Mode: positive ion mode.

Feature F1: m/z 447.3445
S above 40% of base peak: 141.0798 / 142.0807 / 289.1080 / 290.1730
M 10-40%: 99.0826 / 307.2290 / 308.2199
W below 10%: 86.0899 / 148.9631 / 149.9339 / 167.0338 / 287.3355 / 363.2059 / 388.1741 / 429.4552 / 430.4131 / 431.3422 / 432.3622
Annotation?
Ion formula probably C28H47O4+. A better scan would help confirm this. Much of the strong signal is not assigned to this ion. Retention 1853 s.

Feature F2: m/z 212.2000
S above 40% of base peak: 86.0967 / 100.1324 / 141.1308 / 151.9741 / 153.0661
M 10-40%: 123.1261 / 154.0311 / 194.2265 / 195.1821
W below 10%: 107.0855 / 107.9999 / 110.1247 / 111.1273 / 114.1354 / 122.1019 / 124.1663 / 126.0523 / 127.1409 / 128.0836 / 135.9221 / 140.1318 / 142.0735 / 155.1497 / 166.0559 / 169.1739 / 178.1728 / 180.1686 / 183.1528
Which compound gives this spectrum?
Ion formula probably C13H26NO+. Much of the strong signal is not assigned to this ion. Retention 1855 s.

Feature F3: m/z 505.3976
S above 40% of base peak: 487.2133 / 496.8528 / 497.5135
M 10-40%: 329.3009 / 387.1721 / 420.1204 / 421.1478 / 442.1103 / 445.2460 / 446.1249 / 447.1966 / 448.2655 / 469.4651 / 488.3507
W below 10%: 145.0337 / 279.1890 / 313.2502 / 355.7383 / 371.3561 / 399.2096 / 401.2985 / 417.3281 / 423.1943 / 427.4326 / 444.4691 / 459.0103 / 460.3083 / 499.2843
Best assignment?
Ion formula probably C30H53N2O4+. A better scan would help confirm this. Much of the strong signal is not assigned to this ion. Retention 1858 s.

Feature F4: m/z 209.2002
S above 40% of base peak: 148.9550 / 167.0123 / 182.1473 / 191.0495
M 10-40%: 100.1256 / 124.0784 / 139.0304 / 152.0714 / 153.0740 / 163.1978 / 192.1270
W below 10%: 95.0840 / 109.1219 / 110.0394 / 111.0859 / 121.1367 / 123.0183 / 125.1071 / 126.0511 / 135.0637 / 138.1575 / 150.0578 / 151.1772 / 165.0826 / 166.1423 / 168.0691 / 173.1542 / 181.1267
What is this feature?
Likely siloxane background ion. A better scan would help confirm this. Retention 1859 s.

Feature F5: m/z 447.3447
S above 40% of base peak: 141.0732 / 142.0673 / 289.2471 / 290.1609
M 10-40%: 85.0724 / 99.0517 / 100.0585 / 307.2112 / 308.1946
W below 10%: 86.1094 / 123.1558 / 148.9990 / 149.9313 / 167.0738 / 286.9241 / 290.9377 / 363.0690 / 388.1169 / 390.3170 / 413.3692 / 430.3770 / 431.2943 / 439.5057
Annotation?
Ion formula probably C28H47O4+. A better scan would help confirm this. Much of the strong signal is not assigned to this ion. Retention 1863 s.

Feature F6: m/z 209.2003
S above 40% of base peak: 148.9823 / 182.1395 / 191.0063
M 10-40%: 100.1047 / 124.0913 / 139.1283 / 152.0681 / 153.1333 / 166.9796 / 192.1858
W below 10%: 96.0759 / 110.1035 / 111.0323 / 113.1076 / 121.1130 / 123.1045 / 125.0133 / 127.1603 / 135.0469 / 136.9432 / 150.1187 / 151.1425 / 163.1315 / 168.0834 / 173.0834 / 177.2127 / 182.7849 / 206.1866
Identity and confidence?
Likely siloxane background ion. A better scan would help confirm this. Retention 1869 s.

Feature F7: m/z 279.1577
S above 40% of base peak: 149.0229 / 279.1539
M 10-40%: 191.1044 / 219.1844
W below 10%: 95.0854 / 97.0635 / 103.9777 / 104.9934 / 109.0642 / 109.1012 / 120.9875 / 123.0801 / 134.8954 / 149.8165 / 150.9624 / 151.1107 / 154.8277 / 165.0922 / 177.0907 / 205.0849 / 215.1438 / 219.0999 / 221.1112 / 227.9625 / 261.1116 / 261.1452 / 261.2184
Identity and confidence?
[M+H]+ of C16H22O4; a weak lead is Dibutyl phthalate, CCCCOC(=O)c1ccccc1C(=O)OCCCC or something close to it. Likely class: Benzene and substituted derivatives. Retention 1869 s.
Assigned peaks: 149.0229 C8H5O3+; 123.0801 C8H11O+; 95.0854 C7H11+
Structure candidates for C16H22O4 [M+H]+, most likely first: Dibutyl phthalate, CCCCOC(=O)c1ccccc1C(=O)OCCCC, p=0.16; Butyl isobutyl phthalate, CCCCOC(=O)c1ccccc1C(=O)OCC(C)C, p=0.11; Octyl hydrogen phthalate, CCCCCCCCOC(=O)c1ccccc1C(=O)O, p=0.03; other, p=0.70

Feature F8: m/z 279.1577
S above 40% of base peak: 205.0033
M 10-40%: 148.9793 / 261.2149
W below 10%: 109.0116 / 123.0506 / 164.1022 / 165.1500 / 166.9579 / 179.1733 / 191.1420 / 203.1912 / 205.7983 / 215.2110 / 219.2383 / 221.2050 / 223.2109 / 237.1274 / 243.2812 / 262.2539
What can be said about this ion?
The ion is C16H23O4+. A better scan would help confirm this. Much of the strong signal is not assigned to this ion. Retention 1870 s.

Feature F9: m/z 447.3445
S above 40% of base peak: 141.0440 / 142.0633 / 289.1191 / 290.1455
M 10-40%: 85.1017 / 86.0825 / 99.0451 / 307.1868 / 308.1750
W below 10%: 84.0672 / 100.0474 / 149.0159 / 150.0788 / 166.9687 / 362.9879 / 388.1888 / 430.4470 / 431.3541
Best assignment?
Ion formula probably C28H47O4+. A better scan would help confirm this. Much of the strong signal is not assigned to this ion. Retention 1872 s.

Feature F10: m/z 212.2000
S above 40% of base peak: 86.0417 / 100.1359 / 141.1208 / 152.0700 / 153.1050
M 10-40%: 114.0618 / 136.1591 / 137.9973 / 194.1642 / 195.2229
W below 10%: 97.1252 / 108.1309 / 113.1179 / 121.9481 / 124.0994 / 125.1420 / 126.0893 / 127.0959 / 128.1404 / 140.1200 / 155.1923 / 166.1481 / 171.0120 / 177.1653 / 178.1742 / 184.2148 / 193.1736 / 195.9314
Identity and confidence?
Ion formula probably C13H26NO+. A better scan would help confirm this. Much of the strong signal is not assigned to this ion. Retention 1875 s.

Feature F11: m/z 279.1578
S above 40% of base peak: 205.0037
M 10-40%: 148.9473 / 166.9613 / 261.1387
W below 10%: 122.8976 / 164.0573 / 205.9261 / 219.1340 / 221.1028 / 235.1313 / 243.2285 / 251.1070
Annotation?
The ion is C16H23O4+. A better scan would help confirm this. Much of the strong signal is not assigned to this ion. Retention 1880 s.

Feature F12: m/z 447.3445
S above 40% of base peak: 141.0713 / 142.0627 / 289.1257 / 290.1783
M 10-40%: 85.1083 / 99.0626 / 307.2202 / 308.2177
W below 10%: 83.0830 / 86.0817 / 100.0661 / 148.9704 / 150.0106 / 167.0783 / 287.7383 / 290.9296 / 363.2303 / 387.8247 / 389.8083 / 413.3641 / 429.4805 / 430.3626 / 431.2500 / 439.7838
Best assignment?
Ion formula probably C28H47O4+. A better scan would help confirm this. Much of the strong signal is not assigned to this ion. Retention 1882 s.

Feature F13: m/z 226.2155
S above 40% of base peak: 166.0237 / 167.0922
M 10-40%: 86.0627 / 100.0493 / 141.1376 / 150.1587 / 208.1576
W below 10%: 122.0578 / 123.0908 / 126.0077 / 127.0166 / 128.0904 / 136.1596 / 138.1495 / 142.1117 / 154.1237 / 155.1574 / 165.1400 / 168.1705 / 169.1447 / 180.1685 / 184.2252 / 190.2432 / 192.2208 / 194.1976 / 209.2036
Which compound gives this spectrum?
Unknown. Retention 1883 s.

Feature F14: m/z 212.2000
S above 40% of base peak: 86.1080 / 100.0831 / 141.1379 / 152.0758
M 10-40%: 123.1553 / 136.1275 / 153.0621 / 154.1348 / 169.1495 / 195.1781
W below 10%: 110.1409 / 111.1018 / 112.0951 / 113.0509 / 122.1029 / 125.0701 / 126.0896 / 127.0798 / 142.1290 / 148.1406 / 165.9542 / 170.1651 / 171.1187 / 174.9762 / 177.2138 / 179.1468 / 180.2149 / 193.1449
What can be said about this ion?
Ion formula probably C13H26NO+. Much of the strong signal is not assigned to this ion. Retention 1884 s.

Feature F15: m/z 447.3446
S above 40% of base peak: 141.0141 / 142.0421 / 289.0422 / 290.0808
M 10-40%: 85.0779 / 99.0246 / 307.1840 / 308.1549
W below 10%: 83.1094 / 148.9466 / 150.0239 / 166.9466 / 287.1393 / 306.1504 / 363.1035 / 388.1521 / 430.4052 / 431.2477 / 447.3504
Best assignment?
Ion formula probably C28H47O4+. A better scan would help confirm this. Much of the strong signal is not assigned to this ion. Retention 1892 s.

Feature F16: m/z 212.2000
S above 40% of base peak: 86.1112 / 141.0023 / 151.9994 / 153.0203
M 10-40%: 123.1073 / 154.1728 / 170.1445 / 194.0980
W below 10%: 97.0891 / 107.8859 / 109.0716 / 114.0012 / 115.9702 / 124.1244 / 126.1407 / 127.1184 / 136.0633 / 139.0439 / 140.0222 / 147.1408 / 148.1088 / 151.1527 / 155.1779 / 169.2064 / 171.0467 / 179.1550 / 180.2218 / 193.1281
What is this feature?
Ion formula probably C13H26NO+. Much of the strong signal is not assigned to this ion. Retention 1894 s.

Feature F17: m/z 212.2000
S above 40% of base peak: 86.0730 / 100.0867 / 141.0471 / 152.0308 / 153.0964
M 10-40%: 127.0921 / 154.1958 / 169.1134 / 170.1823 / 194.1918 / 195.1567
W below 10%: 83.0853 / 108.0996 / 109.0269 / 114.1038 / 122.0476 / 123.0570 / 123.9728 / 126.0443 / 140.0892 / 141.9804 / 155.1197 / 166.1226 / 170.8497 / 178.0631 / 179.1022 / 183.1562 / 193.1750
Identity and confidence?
Ion formula probably C13H26NO+. Much of the strong signal is not assigned to this ion. Retention 1904 s.

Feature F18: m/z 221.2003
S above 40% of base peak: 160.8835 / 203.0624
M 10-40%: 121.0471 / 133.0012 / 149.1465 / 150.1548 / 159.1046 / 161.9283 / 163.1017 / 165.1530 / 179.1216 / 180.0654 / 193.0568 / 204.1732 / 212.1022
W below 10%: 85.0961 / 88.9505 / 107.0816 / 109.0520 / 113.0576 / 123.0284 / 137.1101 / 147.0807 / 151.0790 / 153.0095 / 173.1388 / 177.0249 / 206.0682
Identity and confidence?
Losses from the precursor: NH3 to 204.1732. Retention 1905 s.

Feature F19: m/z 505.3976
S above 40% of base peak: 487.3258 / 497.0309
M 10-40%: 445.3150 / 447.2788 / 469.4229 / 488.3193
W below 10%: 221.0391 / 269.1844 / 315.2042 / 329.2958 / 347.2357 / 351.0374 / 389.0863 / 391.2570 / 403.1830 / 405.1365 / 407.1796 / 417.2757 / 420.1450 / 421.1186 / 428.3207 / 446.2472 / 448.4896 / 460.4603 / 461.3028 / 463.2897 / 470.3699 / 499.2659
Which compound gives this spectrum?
Ion formula probably C30H53N2O4+. A better scan would help confirm this. Much of the strong signal is not assigned to this ion. Retention 1906 s.

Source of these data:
Acquired on: LTQ Velos ETD
Study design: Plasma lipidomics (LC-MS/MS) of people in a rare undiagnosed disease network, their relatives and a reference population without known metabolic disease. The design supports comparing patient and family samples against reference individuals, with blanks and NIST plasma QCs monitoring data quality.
Sample metadata: run type: blank; method: LC-MS/MS lipidomics positive mode
Dataset: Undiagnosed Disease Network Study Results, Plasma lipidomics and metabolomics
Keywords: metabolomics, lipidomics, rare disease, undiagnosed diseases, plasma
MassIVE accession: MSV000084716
